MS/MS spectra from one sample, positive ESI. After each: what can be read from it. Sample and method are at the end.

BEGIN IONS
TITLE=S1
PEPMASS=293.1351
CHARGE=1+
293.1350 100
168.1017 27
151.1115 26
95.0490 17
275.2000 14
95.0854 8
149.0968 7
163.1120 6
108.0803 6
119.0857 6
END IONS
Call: Best ion formula, uncertain: C14H22NaO5+. Confidence 0.74. Elutes at 3.9 min.
Annotated peaks: m/z 95.0490 C6H7O+; m/z 95.0854 C7H11+; m/z 119.0857 C9H11+; m/z 149.0968 C10H13O+; m/z 151.1115 C10H15O+; m/z 163.1120 C11H15O+; m/z 293.1350 C14H22NaO5+ precursor

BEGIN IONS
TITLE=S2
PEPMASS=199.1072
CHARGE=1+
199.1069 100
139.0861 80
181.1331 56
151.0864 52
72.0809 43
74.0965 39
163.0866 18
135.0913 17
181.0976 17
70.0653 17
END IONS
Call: Ion C9H15N2O3+, likely [M+H]+ of C9H14N2O3; structure open. Confidence 0.81. Elutes at 0.6 min.
Annotated peaks: m/z 70.0653 C4H8N+; m/z 72.0809 C4H10N+; m/z 74.0965 C4H12N+; m/z 135.0913 C8H11N2+; m/z 139.0861 C7H11N2O+; m/z 151.0864 C8H11N2O+; m/z 163.0866 C9H11N2O+; m/z 181.0976 C9H13N2O2+; m/z 199.1069 C9H15N2O3+ precursor

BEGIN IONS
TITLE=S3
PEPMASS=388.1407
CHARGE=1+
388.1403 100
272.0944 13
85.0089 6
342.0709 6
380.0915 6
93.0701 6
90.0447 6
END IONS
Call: Ion C16H23N5NaO3S+, likely [M+Na]+ of C16H23N5O3S; structure open. Likely class: Purine nucleosides. This ion alone may not settle the call. Confidence 0.88. Elutes at 4.5 min.
Annotated peaks: m/z 85.0089 C2H6NaS+; m/z 93.0701 C7H9+; m/z 272.0944 C11H15N5NaS+; m/z 388.1403 C16H23N5NaO3S+ precursor

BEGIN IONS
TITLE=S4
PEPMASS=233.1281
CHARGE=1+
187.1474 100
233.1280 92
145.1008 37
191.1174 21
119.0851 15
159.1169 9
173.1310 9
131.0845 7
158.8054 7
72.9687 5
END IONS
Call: Losses from the precursor: C2H2O to 191.1174. By mass alone: 159.1169 C12H15+, 145.1008 C11H13+, 119.0851 C9H11+. Elutes at 5.0 min.

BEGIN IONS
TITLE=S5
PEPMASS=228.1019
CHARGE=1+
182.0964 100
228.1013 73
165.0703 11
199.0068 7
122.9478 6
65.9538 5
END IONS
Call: Ion C14H14NO2+, likely [M+H]+ of C14H13NO2; structure open. Confidence 0.77. Elutes at 4.0 min.
Annotated peaks: m/z 165.0703 C13H9+; m/z 182.0964 C13H12N+; m/z 228.1013 C14H14NO2+ precursor

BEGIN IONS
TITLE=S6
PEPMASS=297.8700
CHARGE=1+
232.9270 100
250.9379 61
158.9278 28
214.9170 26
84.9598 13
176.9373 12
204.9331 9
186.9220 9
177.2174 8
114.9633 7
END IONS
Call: Likely inorganic or metal-containing ion. Confidence 0.80. Elutes at 12.0 min.

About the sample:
Source: Mus musculus
Acquired on: Q Exactive
Material: stool
Latitude and longitude as deposited: 42.06 N, 87.67 W
Time: post stress
Sleep: ad libitum
Treatment: MV
Method: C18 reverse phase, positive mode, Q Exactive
Extract: methanol-water (1:1)
Strain: C57BL/6N
Title: ONR Primary - Stool
